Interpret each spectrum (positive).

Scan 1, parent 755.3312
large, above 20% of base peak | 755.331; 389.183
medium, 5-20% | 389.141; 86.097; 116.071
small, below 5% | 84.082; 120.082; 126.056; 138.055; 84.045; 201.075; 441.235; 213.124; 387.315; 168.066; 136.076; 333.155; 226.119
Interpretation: By mass alone: 168.066 C8H10NO3+, 138.055 C7H8NO2+, 136.076 C8H10NO+, 126.056 C6H8NO2+, 120.082 C8H10N+, 116.071 C5H10NO2+, 86.097 C5H12N+, 84.082 C5H10N+, 84.045 C4H6NO+. It comes off at 189 s.

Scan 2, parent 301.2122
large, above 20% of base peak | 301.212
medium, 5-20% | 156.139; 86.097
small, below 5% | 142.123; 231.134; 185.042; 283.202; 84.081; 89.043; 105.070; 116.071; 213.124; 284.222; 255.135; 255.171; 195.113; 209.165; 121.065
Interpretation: C15H29N2O4+; most likely C15H28N2O4 as [M+H]+. No structure assigned. This scan alone may not settle the call. Confidence 0.79. It comes off at 190 s.
Structure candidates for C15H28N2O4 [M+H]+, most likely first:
CCCCCCC(=O)NCCCCC(NC(C)=O)C(=O)O (in silico), p=0.11
not listed, p=0.89
Peak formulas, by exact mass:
84.081: C5H10N+
86.097: C5H12N+
105.070: C8H9+
116.071: C5H10NO2+
121.065: C8H9O+
142.123: C8H16NO+
156.139: C9H18NO+
209.165: C12H21N2O+
213.124: C10H17N2O3+
231.134: C10H19N2O4+
255.171: C13H23N2O3+
283.202: C15H27N2O3+
301.212: C15H29N2O4+ (precursor)

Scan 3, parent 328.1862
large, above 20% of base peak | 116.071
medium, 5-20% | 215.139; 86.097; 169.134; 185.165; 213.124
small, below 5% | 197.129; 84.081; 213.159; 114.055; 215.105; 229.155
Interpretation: Tentative formulas, best first: C15H26N3O5+ (91% of fragment height). By mass alone: 116.071 C5H10NO2+, 86.097 C5H12N+. It comes off at 193 s.

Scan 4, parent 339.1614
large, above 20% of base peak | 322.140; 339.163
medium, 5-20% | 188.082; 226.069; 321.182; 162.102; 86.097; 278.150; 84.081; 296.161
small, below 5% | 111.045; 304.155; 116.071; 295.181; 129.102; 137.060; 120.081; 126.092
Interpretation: By mass alone: 162.102 C9H12N3+, 86.097 C5H12N+, 84.081 C5H10N+. It comes off at 193 s.

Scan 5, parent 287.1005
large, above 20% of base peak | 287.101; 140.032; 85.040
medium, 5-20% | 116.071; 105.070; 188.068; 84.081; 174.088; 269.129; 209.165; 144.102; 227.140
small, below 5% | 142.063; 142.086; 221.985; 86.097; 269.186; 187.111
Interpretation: Ion formula probably C13H16N2NaO4+. Confidence 0.53. It comes off at 204 s.
Peak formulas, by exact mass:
84.081: C5H10N+
85.040: C3H5N2O+
86.097: C5H12N+
105.070: C8H9+
116.071: C5H10NO2+
140.032: C4H7NNaO3+
142.063: C8H9NNa+
142.086: C7H12NO2+
144.102: C7H14NO2+
188.068: C9H11NNaO2+
287.101: C13H16N2NaO4+ (precursor)

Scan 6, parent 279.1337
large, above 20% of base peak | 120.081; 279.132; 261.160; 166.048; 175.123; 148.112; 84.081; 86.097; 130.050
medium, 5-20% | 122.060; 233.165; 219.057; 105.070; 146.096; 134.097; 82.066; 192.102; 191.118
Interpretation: By mass alone: 148.112 C10H14N+, 146.096 C10H12N+, 134.097 C9H12N+, 130.050 C5H8NO3+, 122.060 C7H8NO+, 120.081 C8H10N+, 105.070 C8H9+, 86.097 C5H12N+, 84.081 C5H10N+, 82.066 C5H8N+. It comes off at 209 s.

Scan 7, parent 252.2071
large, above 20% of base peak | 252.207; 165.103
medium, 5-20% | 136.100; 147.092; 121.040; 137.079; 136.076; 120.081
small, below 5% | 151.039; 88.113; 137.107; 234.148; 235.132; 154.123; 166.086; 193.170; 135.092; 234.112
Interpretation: Tentative formulas, best first: C14H26N3O+ (66% of fragment height). Top candidate: [M+H]+ of C14H25N3O. If C14H26N3O+: assigned ions: 165.103 C9H13N2O+, 137.107 C8H13N2+, 136.076 C8H10NO+, 121.040 C6H5N2O+, 120.081 C8H10N+, 88.113 C5H14N+. It comes off at 221 s.

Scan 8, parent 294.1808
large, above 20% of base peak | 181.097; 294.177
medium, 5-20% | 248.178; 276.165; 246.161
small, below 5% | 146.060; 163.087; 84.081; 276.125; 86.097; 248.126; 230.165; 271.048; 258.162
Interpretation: C15H24N3O3+; most likely C15H23N3O3 as [M+H]+. No structure assigned. Likely class: Carboxylic acids and derivatives. Confidence 0.82. It comes off at 225 s.
Peak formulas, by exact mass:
146.060: C9H8NO+
163.087: C9H11N2O+
181.097: C9H13N2O2+
246.161: C14H20N3O+

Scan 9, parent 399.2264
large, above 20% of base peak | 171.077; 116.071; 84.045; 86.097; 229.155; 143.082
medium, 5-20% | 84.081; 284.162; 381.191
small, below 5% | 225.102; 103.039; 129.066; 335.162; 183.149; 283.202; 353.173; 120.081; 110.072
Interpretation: By mass alone: 171.077 C7H11N2O3+, 143.082 C6H11N2O2+, 116.071 C5H10NO2+, 86.097 C5H12N+, 84.081 C5H10N+, 84.045 C4H6NO+. It comes off at 225 s.

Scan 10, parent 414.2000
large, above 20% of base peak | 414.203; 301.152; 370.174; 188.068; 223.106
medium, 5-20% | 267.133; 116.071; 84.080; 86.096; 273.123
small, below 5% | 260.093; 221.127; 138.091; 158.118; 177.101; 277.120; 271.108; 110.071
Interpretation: By mass alone: 116.071 C5H10NO2+, 86.096 C5H12N+, 84.080 C5H10N+. It comes off at 230 s.

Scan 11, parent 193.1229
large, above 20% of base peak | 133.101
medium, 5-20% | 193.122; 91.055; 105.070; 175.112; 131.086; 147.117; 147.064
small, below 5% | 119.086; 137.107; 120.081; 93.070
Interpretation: [M+H-H2O]+ of C12H18O3, probably Jasmonic acid, CCC=CCC1C(=O)CCC1CC(=O)O. Confidence 0.74. It comes off at 230 s.
Structure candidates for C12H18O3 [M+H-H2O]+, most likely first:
Jasmonic acid, CCC=CCC1C(=O)CCC1CC(=O)O, p=0.74
not listed, p=0.26
Peak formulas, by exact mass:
91.055: C7H7+
105.070: C8H9+
131.086: C10H11+
133.101: C10H13+
147.117: C11H15+
175.112: C12H15O+
193.122: C12H17O2+ (precursor)

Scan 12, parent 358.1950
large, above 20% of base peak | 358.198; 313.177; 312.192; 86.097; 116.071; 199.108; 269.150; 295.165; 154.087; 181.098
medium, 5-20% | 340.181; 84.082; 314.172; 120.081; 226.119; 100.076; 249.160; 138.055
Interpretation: By mass alone: 154.087 C8H12NO2+, 120.081 C8H10N+, 116.071 C5H10NO2+, 100.076 C5H10NO+, 86.097 C5H12N+, 84.082 C5H10N+. It comes off at 234 s.

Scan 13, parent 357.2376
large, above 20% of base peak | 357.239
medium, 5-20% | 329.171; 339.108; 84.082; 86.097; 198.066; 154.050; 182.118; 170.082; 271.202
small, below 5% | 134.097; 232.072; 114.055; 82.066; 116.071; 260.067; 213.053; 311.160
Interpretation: Ion formula probably C18H33N2O5+. This scan alone may not settle the call. Confidence 0.74. It comes off at 237 s.
Peak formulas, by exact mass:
82.066: C5H8N+
84.082: C5H10N+
86.097: C5H12N+
114.055: C5H8NO2+
116.071: C5H10NO2+
134.097: C9H12N+
154.050: C7H8NO3+
170.082: C8H12NO3+
182.118: C10H16NO2+
271.202: C14H27N2O3+
357.239: C18H33N2O5+ (precursor)

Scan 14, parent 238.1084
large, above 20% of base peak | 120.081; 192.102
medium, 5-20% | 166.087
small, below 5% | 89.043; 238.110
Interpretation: Tentatively N-lactoyl-phenylalanine, CC(O)C(=O)NC(Cc1ccccc1)C(=O)O (C12H15NO4, [M+H]+). Likely class: Carboxylic acids and derivatives. Confidence 0.59. It comes off at 242 s.
Structure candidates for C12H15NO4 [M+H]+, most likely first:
N-lactoyl-phenylalanine, CC(O)C(=O)NC(Cc1ccccc1)C(=O)O, p=0.59
3-hydroxypropionyl phenylalanine, O=C(CCO)NC(Cc1ccccc1)C(=O)O, p=0.07
not listed, p=0.34
Peak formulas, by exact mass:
120.081: C8H10N+
166.087: C9H12NO2+
192.102: C11H14NO2+
238.110: C12H16NO4+ (precursor)

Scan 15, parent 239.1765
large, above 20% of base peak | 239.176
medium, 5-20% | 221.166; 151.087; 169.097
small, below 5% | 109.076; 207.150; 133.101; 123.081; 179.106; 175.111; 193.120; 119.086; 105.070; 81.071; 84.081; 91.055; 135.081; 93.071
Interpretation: Ion formula probably C13H23N2O2+. This spectrum alone may not be enough to confirm it. Confidence 0.63. It comes off at 245 s.
Peak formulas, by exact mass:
81.071: C6H9+
84.081: C5H10N+
91.055: C7H7+
93.071: C7H9+
105.070: C8H9+
109.076: C6H9N2+
119.086: C9H11+
123.081: C8H11O+
133.101: C10H13+
135.081: C9H11O+
151.087: C8H11N2O+
169.097: C8H13N2O2+
179.106: C11H15O2+
207.150: C12H19N2O+
221.166: C13H21N2O+
239.176: C13H23N2O2+ (precursor)

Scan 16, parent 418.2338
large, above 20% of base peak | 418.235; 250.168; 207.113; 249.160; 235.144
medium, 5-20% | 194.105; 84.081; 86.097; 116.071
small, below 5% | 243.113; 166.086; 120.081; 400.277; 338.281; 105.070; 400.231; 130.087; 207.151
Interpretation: Tentative formulas, best first: C22H32N3O5+ (85% of fragment height). Top candidate: [M+H]+ of C22H31N3O5. If C22H32N3O5+: main product ions: 249.160 C14H21N2O2+, 243.113 C14H15N2O2+, 235.144 C13H19N2O2+, 207.113 C11H15N2O2+, 166.086 C9H12NO2+, 120.081 C8H10N+, 116.071 C5H10NO2+, 105.070 C8H9+, 86.097 C5H12N+, 84.081 C5H10N+. It comes off at 253 s.

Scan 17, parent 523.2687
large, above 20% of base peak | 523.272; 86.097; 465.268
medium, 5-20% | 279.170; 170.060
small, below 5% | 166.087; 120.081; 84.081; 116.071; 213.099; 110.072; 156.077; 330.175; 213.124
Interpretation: By mass alone: 120.081 C8H10N+, 86.097 C5H12N+, 84.081 C5H10N+. It comes off at 267 s.

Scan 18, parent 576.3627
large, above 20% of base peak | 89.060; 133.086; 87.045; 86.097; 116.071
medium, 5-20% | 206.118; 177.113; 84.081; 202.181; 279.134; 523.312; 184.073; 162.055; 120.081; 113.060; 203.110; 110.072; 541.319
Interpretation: By mass alone: 133.086 C6H13O3+, 120.081 C8H10N+, 116.071 C5H10NO2+, 113.060 C6H9O2+, 89.060 C4H9O2+, 87.045 C4H7O2+, 86.097 C5H12N+, 84.081 C5H10N+. It comes off at 277 s.

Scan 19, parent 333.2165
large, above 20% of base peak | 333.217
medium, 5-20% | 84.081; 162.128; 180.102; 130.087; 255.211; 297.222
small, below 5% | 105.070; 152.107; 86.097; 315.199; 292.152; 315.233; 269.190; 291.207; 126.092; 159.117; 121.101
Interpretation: Tentative formulas, best first: C19H29N2O3+ (78% of fragment height). Precursor loses C2H2O to 291.207. By mass alone: 162.128 C11H16N+, 159.117 C12H15+, 152.107 C9H14NO+, 130.087 C6H12NO2+, 126.092 C7H12NO+, 121.101 C9H13+, 105.070 C8H9+, 86.097 C5H12N+, 84.081 C5H10N+. It comes off at 277 s.

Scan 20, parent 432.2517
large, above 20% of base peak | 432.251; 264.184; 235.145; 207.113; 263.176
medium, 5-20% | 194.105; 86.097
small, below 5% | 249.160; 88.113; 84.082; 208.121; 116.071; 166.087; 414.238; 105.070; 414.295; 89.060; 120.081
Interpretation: Tentative formulas, best first: C20H38N3O5S+ (94% of fragment height). By mass alone: 116.071 C5H10NO2+, 88.113 C5H14N+, 86.097 C5H12N+, 84.082 C5H10N+. It comes off at 279 s.

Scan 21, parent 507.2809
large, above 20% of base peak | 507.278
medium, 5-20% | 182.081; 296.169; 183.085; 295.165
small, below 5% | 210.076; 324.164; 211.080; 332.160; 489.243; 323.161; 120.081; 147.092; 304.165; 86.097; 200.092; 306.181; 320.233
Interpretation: By mass alone: 147.092 C9H11N2+, 120.081 C8H10N+, 86.097 C5H12N+. It comes off at 281 s.

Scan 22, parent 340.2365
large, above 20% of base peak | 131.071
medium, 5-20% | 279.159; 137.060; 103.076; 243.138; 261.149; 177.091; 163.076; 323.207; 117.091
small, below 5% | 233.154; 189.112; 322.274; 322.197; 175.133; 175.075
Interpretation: By mass alone: 131.071 C6H11O3+, 117.091 C6H13O2+, 103.076 C5H11O2+. It comes off at 286 s.

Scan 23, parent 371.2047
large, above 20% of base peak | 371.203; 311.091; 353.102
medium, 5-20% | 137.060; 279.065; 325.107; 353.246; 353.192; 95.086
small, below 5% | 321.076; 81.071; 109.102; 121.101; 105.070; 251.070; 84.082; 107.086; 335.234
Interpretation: By mass alone: 121.101 C9H13+, 109.102 C8H13+, 105.070 C8H9+, 95.086 C7H11+, 81.071 C6H9+. It comes off at 311 s.

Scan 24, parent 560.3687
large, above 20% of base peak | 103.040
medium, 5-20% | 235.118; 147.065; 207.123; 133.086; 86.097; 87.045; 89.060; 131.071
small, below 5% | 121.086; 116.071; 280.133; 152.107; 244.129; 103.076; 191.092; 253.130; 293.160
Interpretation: Tentative formulas, best first: C27H56NNaO7P+ (100% of fragment height); C31H50N3O6+ (97% of fragment height). By mass alone: 133.086 C6H13O3+, 131.071 C6H11O3+, 103.040 C4H7O3+, 89.060 C4H9O2+, 87.045 C4H7O2+, 86.097 C5H12N+. It comes off at 336 s.

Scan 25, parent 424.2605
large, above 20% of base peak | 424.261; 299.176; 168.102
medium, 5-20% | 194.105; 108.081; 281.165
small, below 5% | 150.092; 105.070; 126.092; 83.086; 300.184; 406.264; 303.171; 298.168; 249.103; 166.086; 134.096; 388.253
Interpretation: Ion formula probably C25H34N3O3+. Confidence 0.86. It comes off at 336 s.
Peak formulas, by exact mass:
83.086: C6H11+
105.070: C8H9+
108.081: C7H10N+
126.092: C7H12NO+
134.096: C9H12N+
150.092: C9H12NO+
166.086: C9H12NO2+
168.102: C9H14NO2+
194.105: C10H14N2O2+•
249.103: C16H13N2O+
281.165: C18H21N2O+
299.176: C18H23N2O2+
303.171: C17H23N2O3+
424.261: C25H34N3O3+ (precursor)

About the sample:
Source: Mus musculus
Instrument: Q Exactive
Preparation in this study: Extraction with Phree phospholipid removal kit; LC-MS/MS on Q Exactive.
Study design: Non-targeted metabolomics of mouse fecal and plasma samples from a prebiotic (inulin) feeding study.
Treatment: inulin prebiotic
Material: feces
Extract: Phree phospholipid removal kit
Project: Plasma and Fecal Samples
Accession: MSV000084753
